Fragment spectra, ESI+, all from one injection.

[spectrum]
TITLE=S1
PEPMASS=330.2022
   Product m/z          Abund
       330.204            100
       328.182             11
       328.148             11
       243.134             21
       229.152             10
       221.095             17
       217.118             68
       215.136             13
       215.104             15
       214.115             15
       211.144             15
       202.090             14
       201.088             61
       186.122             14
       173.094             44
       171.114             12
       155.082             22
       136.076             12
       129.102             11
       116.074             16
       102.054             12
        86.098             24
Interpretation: Best ion formula, uncertain: C15H28N3O5+. This scan alone may not settle the call. tR 1.9 min.

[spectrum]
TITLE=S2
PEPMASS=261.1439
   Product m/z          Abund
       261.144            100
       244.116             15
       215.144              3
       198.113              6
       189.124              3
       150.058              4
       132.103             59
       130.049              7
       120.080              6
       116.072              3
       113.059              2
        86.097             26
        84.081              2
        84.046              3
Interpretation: Composition C11H21N2O5+; not identified further. This scan alone may not settle the call. tR 1.9 min.

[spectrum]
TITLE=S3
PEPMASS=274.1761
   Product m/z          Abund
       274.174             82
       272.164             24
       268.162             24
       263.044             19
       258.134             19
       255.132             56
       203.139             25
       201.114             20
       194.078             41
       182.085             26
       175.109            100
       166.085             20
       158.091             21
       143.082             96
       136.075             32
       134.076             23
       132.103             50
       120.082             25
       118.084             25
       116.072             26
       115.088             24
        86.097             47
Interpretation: Low-mass fragments fit 143.082 C6H11N2O2+, 86.097 C5H12N+. Possible markers: 86.097 (leucine or isoleucine immonium). tR 1.9 min.

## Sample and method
Sample origin: Mus musculus
Mass spectrometer: maXis
Preparation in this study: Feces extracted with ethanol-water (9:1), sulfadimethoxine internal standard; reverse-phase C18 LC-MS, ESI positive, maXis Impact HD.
Extract: ethanol-water (9:1)
Antibiotics: none
Treatment: high-fat diet
Material: feces
Health: NASH driven HCC, TGFbRflox/flox
Strain: FVB
Method: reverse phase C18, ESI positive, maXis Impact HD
Time: 5 months
Data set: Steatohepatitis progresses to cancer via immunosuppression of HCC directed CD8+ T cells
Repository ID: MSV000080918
